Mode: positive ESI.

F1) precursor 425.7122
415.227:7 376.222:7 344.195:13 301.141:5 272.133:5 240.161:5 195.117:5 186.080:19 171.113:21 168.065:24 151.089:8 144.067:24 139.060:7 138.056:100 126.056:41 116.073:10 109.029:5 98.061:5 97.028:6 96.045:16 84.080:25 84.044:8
By mass alone: 144.067 C6H10NO3+, 126.056 C6H8NO2+, 109.029 C6H5O2+, 98.061 C5H8NO+, 96.045 C5H6NO+, 84.044 C4H6NO+. Eluted at 2.5 min.

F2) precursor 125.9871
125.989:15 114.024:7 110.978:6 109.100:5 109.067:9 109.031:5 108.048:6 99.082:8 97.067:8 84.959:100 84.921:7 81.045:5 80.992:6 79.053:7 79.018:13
Likely inorganic or metal-containing ion. This scan alone may not settle the call. Confidence 0.66. Eluted at 2.3 min.

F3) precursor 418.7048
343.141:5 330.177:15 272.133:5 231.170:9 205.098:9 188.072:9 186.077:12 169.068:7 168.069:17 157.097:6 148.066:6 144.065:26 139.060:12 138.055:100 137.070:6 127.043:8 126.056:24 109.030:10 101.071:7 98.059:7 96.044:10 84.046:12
By mass alone: 126.056 C6H8NO2+, 101.071 C4H9N2O+, 84.046 C4H6NO+. Eluted at 2.5 min.

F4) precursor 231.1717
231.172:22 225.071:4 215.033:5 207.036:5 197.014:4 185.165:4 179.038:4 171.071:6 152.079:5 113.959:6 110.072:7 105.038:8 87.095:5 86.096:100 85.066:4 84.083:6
C11H23N2O3+; most likely C11H22N2O3 as [M+H]+. No structure assigned. Confidence 0.84. Eluted at 2.5 min.
Annotated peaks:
- 85.066 = C5H9O+
- 86.096 = C5H12N+
- 185.165 = C10H21N2O+
- 231.172 = precursor

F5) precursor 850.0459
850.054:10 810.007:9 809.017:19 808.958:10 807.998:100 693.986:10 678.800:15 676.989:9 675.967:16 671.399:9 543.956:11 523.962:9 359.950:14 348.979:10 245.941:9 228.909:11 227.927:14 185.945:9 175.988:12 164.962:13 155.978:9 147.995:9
Losses from the precursor: C3H6 to 807.998. Eluted at 2.4 min.

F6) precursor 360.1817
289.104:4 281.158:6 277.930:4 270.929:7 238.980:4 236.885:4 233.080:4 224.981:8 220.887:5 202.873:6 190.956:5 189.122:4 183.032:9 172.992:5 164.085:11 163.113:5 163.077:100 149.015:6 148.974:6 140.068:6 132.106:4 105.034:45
The ion is C20H26NO5+. This scan alone may not settle the call. Confidence 0.96. Eluted at 2.4 min.
Annotated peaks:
- 105.034 = C7H5O+
- 163.077 = C10H11O2+
- 163.113 = C11H15O+
- 164.085 = C10H12O2+•

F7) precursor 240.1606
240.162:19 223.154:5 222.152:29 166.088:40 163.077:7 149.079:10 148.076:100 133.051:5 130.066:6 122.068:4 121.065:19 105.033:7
The ion is C13H22NO3+. This scan alone may not settle the call. Much of the strong signal is not assigned to this ion. Eluted at 2.5 min.

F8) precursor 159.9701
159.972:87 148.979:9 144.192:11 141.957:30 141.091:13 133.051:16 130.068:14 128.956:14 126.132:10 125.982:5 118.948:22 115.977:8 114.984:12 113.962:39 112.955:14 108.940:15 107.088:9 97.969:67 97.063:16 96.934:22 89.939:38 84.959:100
Likely inorganic or metal-containing ion. Confidence 0.65. Eluted at 2.3 min.

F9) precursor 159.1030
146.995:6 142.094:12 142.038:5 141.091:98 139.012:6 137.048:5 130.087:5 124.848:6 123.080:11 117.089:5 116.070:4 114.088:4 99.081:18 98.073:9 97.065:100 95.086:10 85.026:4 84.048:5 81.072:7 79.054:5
C8H15O3+; most likely C8H14O3 as [M+H]+. No structure assigned. This scan alone may not settle the call. Confidence 0.80. Eluted at 2.6 min.
Annotated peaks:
- 79.054 = C6H7+
- 95.086 = C7H11+
- 97.065 = C6H9O+
- 99.081 = C6H11O+
- 141.091 = C8H13O2+

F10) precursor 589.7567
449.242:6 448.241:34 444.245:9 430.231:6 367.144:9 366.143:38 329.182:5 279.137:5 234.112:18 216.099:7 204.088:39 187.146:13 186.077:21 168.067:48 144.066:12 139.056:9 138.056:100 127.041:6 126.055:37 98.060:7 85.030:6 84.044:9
By mass alone: 144.066 C6H10NO3+, 138.056 C7H8NO2+, 85.030 C4H5O2+, 84.044 C4H6NO+. Eluted at 2.5 min.

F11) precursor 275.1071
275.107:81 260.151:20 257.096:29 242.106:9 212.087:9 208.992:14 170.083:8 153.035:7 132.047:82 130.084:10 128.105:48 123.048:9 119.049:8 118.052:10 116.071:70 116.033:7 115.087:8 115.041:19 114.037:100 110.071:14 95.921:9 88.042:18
The ion is C11H19N2O4S+. This scan alone may not settle the call. Eluted at 2.6 min.

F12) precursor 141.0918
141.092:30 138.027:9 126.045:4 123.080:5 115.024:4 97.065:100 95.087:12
The ion is C8H13O2+. This scan alone may not settle the call. Confidence 0.97. Eluted at 2.5 min.
Annotated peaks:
- 95.087 = C7H11+
- 97.065 = C6H9O+
- 141.092 = precursor

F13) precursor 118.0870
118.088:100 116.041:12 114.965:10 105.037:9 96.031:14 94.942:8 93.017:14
Tentative composition C5H12NO2+. Eluted at 2.4 min.

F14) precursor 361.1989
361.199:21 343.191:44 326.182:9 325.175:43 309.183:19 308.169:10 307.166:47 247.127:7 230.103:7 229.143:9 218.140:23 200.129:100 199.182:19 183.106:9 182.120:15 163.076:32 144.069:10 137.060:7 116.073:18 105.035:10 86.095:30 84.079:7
C16H29N2O7+; most likely C16H28N2O7 as [M+H]+. No structure assigned. Confidence 0.72. Eluted at 2.6 min.
Annotated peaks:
- 105.035 = C7H5O+
- 137.060 = C8H9O2+
- 163.076 = C10H11O2+
- 199.182 = C11H23N2O+
- 200.129 = C10H18NO3+
- 218.140 = C10H20NO4+
- 229.143 = C12H21O4+
- 230.103 = C10H16NO5+
- 307.166 = C16H23N2O4+
- 325.175 = C16H25N2O5+
- 361.199 = precursor

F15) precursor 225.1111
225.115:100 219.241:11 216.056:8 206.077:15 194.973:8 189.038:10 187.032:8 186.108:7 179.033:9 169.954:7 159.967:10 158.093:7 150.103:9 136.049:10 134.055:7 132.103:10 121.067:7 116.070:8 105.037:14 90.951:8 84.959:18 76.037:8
By mass alone: 158.093 C6H12N3O2+, 150.103 C8H12N3+, 132.103 C6H14NO2+. Eluted at 2.6 min.

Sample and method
Organism or sample type: Homo sapiens
Instrument: maXis
Study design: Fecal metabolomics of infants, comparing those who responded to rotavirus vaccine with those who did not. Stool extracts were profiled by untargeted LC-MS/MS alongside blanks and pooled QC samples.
Material: stool
Clinical group: rotavirus vaccine non-responder
Treatment: antibiotic use: <1 week
Cesarean delivery: No
Extract: 90% ethanol
Title: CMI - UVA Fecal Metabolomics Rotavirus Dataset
